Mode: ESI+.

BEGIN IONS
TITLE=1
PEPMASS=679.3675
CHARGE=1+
679.367 100 C36H55O12+ (precursor)
397.237 51 C25H33O4+
351.231 30 C24H31O2+
187.111 30 C13H15O+
369.242 26 C24H33O3+
379.226 23 C25H31O3+
415.247 20 C25H35O5+
189.127 19 C13H17O+
559.289 17 C31H43O9+
135.117 17 C10H15+
153.091 16 C9H13O2+
577.301 16 C31H45O10+
175.112 14 C12H15O+
323.200 13 C22H27O2+
121.101 12 C9H13+
439.243 12
249.148 11 C15H21O3+
159.117 11 C12H15+
135.081 11 C9H11O+
149.096 10 C10H13O+
503.262 9 C28H39O8+
323.237 9 C23H31O+
661.357 9 C36H53O11+ (H2O lost)
387.254 9 C24H35O4+
355.226 8 C23H31O3+
531.295 8 C30H43O8+
541.282 8
85.065 7 C5H9O+
END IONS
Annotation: Best ion formula, uncertain: C36H55O12+. RT 5.0 min.

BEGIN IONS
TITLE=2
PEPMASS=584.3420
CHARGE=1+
387.252 100 C24H35O4+
369.242 27
189.127 22 C13H17O+
345.242 20 C22H33O3+
327.231 19 C22H31O2+
405.263 16 C24H37O5+
309.221 8 C22H29O+
351.231 7
343.226 7 C22H31O3+
175.111 6 C12H15O+
221.153 6 C14H21O2+
147.117 4 C11H15+
163.112 4 C11H15O+
203.143 4 C14H19O+
181.122 3
291.210 3
149.096 3
333.220 2
205.158 2
161.132 2
215.143 2
121.101 2
119.086 2
265.195 2
END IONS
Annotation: Tentatively CC(=O)C1C(O)CC2(C)C3CC=C4C(CC(OC5OC(CO)C(O)C(O)C5O)C(O)C4(C)C)C3(C)C(=O)CC12C or a related isomer (C30H46O10, [M+NH4]+). RT 5.0 min.

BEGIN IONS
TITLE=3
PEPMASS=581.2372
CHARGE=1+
163.075 100 C10H11O2+
167.070 63 C9H11O3+
81.034 38 C5H5O+
137.060 31 C8H9O2+
131.049 29 C9H7O+
151.075 24 C9H11O2+
191.070 23 C11H11O3+
113.060 23 C6H9O2+
235.096 20 C13H15O4+
181.049 20 C9H9O4+
295.118 10 C15H19O6+
305.113 7
549.207 7
205.086 6 C12H13O3+
181.085 5 C10H13O3+
193.086 5 C11H13O3+
149.059 4 C9H9O2+
217.086 4 C13H13O3+
233.080 3
175.075 3
299.127 3
219.101 3
176.070 3
183.066 3
173.060 3
161.060 3
265.108 3
263.091 3
END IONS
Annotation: Best ion formula, uncertain: C32H37O10+. RT 5.0 min.

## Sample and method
Sample origin: Veronicastrum virginicum
Acquired on: Orbitrap Fusion
Setting: botanical garden, adult live plants
Material: stem
Data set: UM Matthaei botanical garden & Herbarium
